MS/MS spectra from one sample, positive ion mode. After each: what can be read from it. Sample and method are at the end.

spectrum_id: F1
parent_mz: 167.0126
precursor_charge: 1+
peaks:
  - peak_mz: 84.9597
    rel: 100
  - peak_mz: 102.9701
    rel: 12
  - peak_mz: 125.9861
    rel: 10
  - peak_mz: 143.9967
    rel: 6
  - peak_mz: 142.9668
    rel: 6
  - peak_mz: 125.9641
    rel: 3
Reads as inorganic or metal-containing ion. RT 365 s.

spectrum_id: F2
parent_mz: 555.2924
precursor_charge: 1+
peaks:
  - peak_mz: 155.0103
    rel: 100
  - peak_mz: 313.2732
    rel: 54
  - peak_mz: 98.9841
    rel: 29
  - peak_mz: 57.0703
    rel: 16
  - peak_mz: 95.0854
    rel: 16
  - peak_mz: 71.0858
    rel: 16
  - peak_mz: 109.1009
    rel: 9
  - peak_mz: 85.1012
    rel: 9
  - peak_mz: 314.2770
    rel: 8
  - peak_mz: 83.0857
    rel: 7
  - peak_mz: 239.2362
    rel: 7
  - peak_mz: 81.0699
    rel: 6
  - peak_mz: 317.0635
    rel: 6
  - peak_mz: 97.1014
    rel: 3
Probably LPI 16:0, C25H49O12P, as [M+H-H2O]+. RT 366 s.
Annotated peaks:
- m/z 57.0703 C4H9+
- m/z 71.0858 C5H11+
- m/z 81.0699 C6H9+
- m/z 83.0857 C6H11+
- m/z 85.1012 C6H13+
- m/z 95.0854 C7H11+
- m/z 98.9841 H4O4P+
- m/z 109.1009 C8H13+
- m/z 155.0103 C3H8O5P+
- m/z 239.2362 C16H31O+
- m/z 313.2732 C19H37O3+
- m/z 317.0635 C9H18O10P+

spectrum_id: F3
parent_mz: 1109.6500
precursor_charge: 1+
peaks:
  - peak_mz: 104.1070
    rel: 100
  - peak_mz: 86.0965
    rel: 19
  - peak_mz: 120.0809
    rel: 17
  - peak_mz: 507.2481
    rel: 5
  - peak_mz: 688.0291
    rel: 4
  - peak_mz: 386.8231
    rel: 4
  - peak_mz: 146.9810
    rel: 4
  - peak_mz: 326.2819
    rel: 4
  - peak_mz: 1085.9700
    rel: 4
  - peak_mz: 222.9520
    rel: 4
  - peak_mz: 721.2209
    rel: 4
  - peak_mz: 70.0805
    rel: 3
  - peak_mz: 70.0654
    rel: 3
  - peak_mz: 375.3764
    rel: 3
Ion formula probably C56H100N2NaO14P2+. This scan alone may not settle the call. RT 365 s.
Annotated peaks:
- m/z 86.0965 C5H12N+
- m/z 104.1070 C5H14NO+
- m/z 120.0809 C8H10N+

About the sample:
Sample origin: Mus musculus
Mass spectrometer: Q Exactive
Strain: C57BL/6N
Extract: methanol-water (4:1)
Treatment: sleep deprivation
Method: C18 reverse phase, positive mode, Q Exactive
Material: serum
Study: ONR Primary - plasma
Tags: sleep, GNPS, plasma, metabolomics
MassIVE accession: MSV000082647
